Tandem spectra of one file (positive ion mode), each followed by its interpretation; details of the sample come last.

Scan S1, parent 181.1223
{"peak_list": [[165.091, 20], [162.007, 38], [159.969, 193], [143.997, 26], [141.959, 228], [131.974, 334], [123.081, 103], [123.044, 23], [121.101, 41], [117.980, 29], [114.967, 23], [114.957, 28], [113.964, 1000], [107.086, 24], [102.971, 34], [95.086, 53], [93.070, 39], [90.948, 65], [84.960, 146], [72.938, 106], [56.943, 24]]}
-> Tentative composition C11H17O2+. This ion alone may not settle the call. Much of the strong signal is not assigned to this ion. Retention time: 2.3 min.

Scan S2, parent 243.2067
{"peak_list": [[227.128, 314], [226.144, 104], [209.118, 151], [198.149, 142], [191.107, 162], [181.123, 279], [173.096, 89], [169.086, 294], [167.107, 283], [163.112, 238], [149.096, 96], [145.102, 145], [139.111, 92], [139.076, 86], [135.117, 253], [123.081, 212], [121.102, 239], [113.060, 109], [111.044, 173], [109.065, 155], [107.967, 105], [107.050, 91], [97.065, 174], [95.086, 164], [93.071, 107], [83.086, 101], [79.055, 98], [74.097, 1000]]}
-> Tentative composition C13H27N2O2+. This ion alone may not settle the call. Retention time: 2.5 min.
Peaks: 198.149 C11H20NO2+; 139.111 C9H15O+; 135.117 C10H15+; 123.081 C8H11O+; 121.102 C9H13+; 113.060 C6H9O2+; 111.044 C6H7O2+; 109.065 C7H9O+; 107.050 C7H7O+; 97.065 C6H9O+; 95.086 C7H11+; 93.071 C7H9+; 83.086 C6H11+; 79.055 C6H7+; 74.097 C4H12N+

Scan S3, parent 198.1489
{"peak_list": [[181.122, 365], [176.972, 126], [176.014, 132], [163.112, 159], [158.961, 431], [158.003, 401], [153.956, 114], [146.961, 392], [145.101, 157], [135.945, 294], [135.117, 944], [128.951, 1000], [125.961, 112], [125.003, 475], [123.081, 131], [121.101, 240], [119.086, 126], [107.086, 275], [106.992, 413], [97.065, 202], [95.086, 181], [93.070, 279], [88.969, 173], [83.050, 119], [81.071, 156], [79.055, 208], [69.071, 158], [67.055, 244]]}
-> Tentative composition C11H20NO2+. Much of the strong signal is not assigned to this ion. Retention time: 2.9 min.

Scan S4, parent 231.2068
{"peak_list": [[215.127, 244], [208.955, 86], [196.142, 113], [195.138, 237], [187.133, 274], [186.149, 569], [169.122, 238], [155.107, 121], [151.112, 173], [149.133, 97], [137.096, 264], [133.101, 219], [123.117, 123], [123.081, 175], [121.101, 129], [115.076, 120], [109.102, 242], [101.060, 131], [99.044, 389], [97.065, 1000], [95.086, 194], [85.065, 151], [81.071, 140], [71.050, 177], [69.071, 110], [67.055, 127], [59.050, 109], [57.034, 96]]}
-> Mass differences fit C2H7N to 186.149. Low-mass fragments fit 123.117 C9H15+, 115.076 C6H11O2+, 109.102 C8H13+, 101.060 C5H9O2+, 95.086 C7H11+, 85.065 C5H9O+. Retention time: 3.0 min.

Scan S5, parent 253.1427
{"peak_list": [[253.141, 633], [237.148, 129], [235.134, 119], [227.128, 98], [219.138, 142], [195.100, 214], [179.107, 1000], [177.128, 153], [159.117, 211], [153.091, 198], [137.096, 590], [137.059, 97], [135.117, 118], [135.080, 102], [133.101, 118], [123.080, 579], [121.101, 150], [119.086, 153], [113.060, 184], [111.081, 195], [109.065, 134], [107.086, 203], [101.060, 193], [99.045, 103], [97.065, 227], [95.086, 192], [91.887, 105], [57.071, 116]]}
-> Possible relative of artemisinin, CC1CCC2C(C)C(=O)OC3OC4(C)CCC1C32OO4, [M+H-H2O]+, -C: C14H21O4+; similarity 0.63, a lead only. Formula candidates: C14H21O4+ (score 0.79, explains 87%). Top candidate: [M+H]+ of C14H20O4. Assuming C14H21O4+: fragments: 235.134 C14H19O3+, 227.128 C12H19O4+, 179.107 C11H15O2+, 177.128 C12H17O+, 159.117 C12H15+, 153.091 C9H13O2+, 137.096 C9H13O+, 137.059 C8H9O2+, 135.117 C10H15+, 135.080 C9H11O+, 133.101 C10H13+, 123.080 C8H11O+, 121.101 C9H13+, 119.086 C9H11+, 113.060 C6H9O2+, 111.081 C7H11O+, 109.065 C7H9O+, 107.086 C8H11+, 101.060 C5H9O2+, 99.045 C5H7O2+, 97.065 C6H9O+, 95.086 C7H11+, 57.071 C4H9+. Mass differences fit H2O to 235.134, C5H8O4 to 121.101, C6H10O4 to 107.086. Retention time: 3.0 min.

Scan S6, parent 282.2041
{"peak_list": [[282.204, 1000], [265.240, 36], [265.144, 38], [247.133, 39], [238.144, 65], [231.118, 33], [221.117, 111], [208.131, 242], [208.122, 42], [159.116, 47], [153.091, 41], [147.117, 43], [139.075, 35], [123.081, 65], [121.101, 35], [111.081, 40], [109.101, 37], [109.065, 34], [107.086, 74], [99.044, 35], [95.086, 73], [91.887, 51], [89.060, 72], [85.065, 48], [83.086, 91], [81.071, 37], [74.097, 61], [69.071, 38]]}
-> Low-mass fragments fit 89.060 C4H9O2+, 85.065 C5H9O+, 83.086 C6H11+, 74.097 C4H12N+. Possible markers: 89.060 (polyethylene glycol unit). Retention time: 3.4 min.

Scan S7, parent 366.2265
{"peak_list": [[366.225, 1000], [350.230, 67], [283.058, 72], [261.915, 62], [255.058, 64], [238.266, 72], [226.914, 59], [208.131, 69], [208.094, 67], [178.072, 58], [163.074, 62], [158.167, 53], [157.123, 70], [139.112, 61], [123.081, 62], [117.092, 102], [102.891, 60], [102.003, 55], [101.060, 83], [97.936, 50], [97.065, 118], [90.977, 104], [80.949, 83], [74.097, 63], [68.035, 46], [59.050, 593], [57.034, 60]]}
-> Low-mass fragments fit 157.123 C9H17O2+, 139.112 C9H15O+, 123.081 C8H11O+, 117.092 C6H13O2+, 101.060 C5H9O2+, 97.065 C6H9O+, 74.097 C4H12N+. Retention time: 3.4 min.

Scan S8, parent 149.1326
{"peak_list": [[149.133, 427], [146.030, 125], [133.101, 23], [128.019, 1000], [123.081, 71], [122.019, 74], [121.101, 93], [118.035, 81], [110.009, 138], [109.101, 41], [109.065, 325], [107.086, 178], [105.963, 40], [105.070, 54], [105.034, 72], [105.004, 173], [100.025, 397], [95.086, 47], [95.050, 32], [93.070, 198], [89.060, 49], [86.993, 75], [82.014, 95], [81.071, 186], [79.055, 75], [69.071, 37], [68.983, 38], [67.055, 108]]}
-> The ion is C11H17+. Much of the strong signal is not assigned to this ion. Retention time: 3.5 min.

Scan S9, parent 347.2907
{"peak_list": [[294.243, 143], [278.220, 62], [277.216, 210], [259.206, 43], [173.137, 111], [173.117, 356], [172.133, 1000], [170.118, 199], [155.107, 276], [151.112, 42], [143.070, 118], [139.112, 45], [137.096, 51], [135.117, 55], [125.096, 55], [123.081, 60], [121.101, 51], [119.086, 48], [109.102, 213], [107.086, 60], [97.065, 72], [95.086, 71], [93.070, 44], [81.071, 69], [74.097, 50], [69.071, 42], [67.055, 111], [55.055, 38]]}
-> Tentative composition C18H39N2O4+. Retention time: 3.5 min.
Peaks: 294.243 C18H32NO2+; 173.117 C9H17O3+; 172.133 C9H18NO2+; 170.118 C9H16NO2+; 155.107 C9H15O2+; 151.112 C10H15O+; 143.070 C7H11O3+; 139.112 C9H15O+; 137.096 C9H13O+; 135.117 C10H15+; 125.096 C8H13O+; 123.081 C8H11O+; 121.101 C9H13+; 119.086 C9H11+; 109.102 C8H13+; 107.086 C8H11+; 97.065 C6H9O+; 95.086 C7H11+; 93.070 C7H9+; 81.071 C6H9+; 74.097 C4H12N+; 69.071 C5H9+; 67.055 C5H7+

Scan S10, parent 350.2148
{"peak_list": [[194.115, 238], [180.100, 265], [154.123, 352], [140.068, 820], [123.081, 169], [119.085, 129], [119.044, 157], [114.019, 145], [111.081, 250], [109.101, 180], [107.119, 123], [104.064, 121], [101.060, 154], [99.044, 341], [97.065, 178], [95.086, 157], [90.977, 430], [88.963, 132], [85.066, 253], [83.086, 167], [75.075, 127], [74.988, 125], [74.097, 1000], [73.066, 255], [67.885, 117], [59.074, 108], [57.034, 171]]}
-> Low-mass fragments fit 123.081 C8H11O+, 114.019 C4H4NO3+, 111.081 C7H11O+, 109.101 C8H13+, 101.060 C5H9O2+, 99.044 C5H7O2+, 97.065 C6H9O+, 95.086 C7H11+, 83.086 C6H11+, 74.097 C4H12N+. Retention time: 3.6 min.

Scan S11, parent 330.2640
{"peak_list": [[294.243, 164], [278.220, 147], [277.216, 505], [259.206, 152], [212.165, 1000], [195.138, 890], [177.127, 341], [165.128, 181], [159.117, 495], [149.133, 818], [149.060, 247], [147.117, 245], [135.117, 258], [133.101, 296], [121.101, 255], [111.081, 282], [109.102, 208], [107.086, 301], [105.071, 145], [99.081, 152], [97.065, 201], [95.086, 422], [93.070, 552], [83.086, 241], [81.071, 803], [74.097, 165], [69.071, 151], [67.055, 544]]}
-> Tentative composition C18H36NO4+. Retention time: 3.7 min.
Peaks: 294.243 C18H32NO2+; 259.206 C18H27O+; 212.165 C12H22NO2+; 177.127 C12H17O+; 165.128 C11H17O+; 159.117 C12H15+; 149.133 C11H17+; 149.060 C9H9O2+; 147.117 C11H15+; 135.117 C10H15+; 133.101 C10H13+; 121.101 C9H13+; 111.081 C7H11O+; 109.102 C8H13+; 107.086 C8H11+; 105.071 C8H9+; 99.081 C6H11O+; 97.065 C6H9O+; 95.086 C7H11+; 93.070 C7H9+; 83.086 C6H11+; 81.071 C6H9+; 74.097 C4H12N+; 69.071 C5H9+; 67.055 C5H7+

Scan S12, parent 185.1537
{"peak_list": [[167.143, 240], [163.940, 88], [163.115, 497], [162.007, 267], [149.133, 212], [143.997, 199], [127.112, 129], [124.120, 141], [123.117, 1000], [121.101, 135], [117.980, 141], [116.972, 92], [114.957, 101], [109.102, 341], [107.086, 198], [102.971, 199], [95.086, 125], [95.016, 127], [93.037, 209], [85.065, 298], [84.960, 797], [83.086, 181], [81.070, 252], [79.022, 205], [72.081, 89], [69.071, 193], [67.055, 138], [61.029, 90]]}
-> Ion C11H21O2+, likely [M+H]+ of C11H20O2; structure open. Retention time: 3.7 min.
Peaks: 167.143 C11H19O+; 149.133 C11H17+; 127.112 C8H15O+; 123.117 C9H15+; 121.101 C9H13+; 109.102 C8H13+; 107.086 C8H11+; 95.086 C7H11+; 85.065 C5H9O+; 83.086 C6H11+; 81.070 C6H9+; 69.071 C5H9+; 67.055 C5H7+; 61.029 C2H5O2+

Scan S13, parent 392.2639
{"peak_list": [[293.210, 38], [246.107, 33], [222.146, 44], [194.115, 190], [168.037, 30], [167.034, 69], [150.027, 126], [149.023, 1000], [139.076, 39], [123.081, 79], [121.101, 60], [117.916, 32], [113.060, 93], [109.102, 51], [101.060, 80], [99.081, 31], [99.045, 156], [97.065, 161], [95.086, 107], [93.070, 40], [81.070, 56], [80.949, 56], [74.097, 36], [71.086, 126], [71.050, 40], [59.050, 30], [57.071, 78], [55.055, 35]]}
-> Ion C19H38NO7+, likely [M+NH4]+ of C19H34O7; structure open. A better scan would help confirm this. Retention time: 3.7 min.
Peaks: 167.034 C8H7O4+; 149.023 C8H5O3+; 123.081 C8H11O+; 121.101 C9H13+; 113.060 C6H9O2+; 109.102 C8H13+; 101.060 C5H9O2+; 99.045 C5H7O2+; 97.065 C6H9O+; 95.086 C7H11+; 93.070 C7H9+; 81.070 C6H9+; 71.086 C5H11+; 71.050 C4H7O+; 57.071 C4H9+

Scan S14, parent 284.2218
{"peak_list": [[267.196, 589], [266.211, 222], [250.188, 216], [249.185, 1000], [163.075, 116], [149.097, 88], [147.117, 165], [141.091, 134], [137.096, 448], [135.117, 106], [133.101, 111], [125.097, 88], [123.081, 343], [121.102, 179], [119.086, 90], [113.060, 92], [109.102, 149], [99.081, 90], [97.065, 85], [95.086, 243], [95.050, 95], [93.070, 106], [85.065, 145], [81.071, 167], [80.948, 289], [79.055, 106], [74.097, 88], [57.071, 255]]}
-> [M+NH4]+ of C16H26O3; a weak lead is 5-Butyl-2-furanoctanoic acid, CCCCc1ccc(CCCCCCCC(=O)O)o1 or something close to it. Retention time: 3.8 min.
Peaks: 267.196 C16H27O3+; 249.185 C16H25O2+; 149.097 C10H13O+; 147.117 C11H15+; 141.091 C8H13O2+; 137.096 C9H13O+; 135.117 C10H15+; 133.101 C10H13+; 125.097 C8H13O+; 123.081 C8H11O+; 121.102 C9H13+; 119.086 C9H11+; 113.060 C6H9O2+; 109.102 C8H13+; 99.081 C6H11O+; 97.065 C6H9O+; 95.086 C7H11+; 95.050 C6H7O+; 93.070 C7H9+; 85.065 C5H9O+; 81.071 C6H9+; 79.055 C6H7+; 57.071 C4H9+
Structure candidates for C16H26O3 [M+NH4]+, most likely first: 5-Butyl-2-furanoctanoic acid, CCCCc1ccc(CCCCCCCC(=O)O)o1, p=25%; 5-Pentyl-2-furanheptanoic acid, CCCCCc1ccc(CCCCCCC(=O)O)o1, p=6%; 3,4-Dimethyl-5-propyl-2-furanheptanoic acid, CCCc1oc(CCCCCCC(=O)O)c(C)c1C, p=4%; something else, p=65%

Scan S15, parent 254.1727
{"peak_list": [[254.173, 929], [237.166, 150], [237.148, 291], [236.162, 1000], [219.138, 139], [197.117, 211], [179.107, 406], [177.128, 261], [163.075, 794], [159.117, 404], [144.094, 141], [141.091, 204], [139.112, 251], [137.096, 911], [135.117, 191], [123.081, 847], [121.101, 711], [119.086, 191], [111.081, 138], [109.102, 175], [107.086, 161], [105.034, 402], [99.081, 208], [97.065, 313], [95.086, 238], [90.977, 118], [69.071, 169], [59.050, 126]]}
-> Ion C12H25NNaO3+, likely [M+Na]+ of C12H25NO3; structure open. This ion alone may not settle the call. Retention time: 3.8 min.
Peaks: 254.173 C12H25NNaO3+ (precursor); 236.162 C12H23NNaO2+; 177.128 C12H17O+; 159.117 C12H15+; 141.091 C8H13O2+; 139.112 C9H15O+; 137.096 C9H13O+; 135.117 C10H15+; 123.081 C8H11O+; 121.101 C9H13+; 119.086 C9H11+; 111.081 C7H11O+; 109.102 C8H13+; 107.086 C8H11+; 99.081 C6H11O+; 97.065 C6H9O+; 95.086 C7H11+; 69.071 C5H9+; 59.050 C3H7O+

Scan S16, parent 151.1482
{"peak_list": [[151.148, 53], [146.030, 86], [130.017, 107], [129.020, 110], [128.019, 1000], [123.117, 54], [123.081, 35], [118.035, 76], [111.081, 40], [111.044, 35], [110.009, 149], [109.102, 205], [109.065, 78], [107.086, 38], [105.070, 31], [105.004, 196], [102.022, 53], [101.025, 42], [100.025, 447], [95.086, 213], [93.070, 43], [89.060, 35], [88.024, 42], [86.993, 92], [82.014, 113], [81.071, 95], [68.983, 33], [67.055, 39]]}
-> The ion is C11H19+. Much of the strong signal is not assigned to this ion. Retention time: 4.0 min.

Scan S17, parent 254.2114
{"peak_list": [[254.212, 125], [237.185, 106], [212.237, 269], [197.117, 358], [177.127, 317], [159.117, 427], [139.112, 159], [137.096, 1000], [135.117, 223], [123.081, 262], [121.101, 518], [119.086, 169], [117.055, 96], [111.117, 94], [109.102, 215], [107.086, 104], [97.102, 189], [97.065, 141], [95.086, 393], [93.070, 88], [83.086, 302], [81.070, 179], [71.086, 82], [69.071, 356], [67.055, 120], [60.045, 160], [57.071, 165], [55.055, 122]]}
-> Ion C15H28NO2+, likely [M+NH4]+ of C15H24O2; structure open. Retention time: 4.4 min.
Peaks: 254.212 C15H28NO2+ (precursor); 237.185 C15H25O2+; 177.127 C12H17O+; 159.117 C12H15+; 139.112 C9H15O+; 137.096 C9H13O+; 135.117 C10H15+; 123.081 C8H11O+; 121.101 C9H13+; 119.086 C9H11+; 111.117 C8H15+; 109.102 C8H13+; 107.086 C8H11+; 97.102 C7H13+; 97.065 C6H9O+; 95.086 C7H11+; 93.070 C7H9+; 83.086 C6H11+; 81.070 C6H9+; 71.086 C5H11+; 69.071 C5H9+; 67.055 C5H7+; 57.071 C4H9+; 55.055 C4H7+

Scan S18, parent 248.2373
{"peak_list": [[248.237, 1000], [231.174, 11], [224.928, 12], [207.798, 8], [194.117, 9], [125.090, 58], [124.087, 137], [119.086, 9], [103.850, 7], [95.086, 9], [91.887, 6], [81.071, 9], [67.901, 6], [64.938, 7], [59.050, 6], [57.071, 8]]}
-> Low-mass fragments fit 119.086 C9H11+, 95.086 C7H11+, 81.071 C6H9+. Retention time: 4.6 min.

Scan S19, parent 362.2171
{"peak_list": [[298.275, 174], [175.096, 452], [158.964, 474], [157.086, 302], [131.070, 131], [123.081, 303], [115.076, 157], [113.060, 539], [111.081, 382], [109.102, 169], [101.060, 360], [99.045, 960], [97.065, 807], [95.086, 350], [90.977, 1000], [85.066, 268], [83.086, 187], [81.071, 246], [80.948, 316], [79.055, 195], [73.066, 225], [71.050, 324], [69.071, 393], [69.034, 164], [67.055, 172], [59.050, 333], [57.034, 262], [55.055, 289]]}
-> Ion C17H32NO7+, likely [M+NH4]+ of C17H28O7; structure open. Retention time: 4.6 min.
Peaks: 175.096 C8H15O4+; 157.086 C8H13O3+; 131.070 C6H11O3+; 123.081 C8H11O+; 115.076 C6H11O2+; 113.060 C6H9O2+; 111.081 C7H11O+; 109.102 C8H13+; 101.060 C5H9O2+; 99.045 C5H7O2+; 97.065 C6H9O+; 95.086 C7H11+; 85.066 C5H9O+; 83.086 C6H11+; 81.071 C6H9+; 79.055 C6H7+; 73.066 C4H9O+; 71.050 C4H7O+; 69.071 C5H9+; 69.034 C4H5O+; 67.055 C5H7+; 59.050 C3H7O+; 57.034 C3H5O+; 55.055 C4H7+

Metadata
Acquired on: Q Exactive
Study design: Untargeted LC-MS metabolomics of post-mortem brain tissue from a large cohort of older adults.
Run type: blank
Data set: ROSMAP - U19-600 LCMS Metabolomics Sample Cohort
Keywords: brain
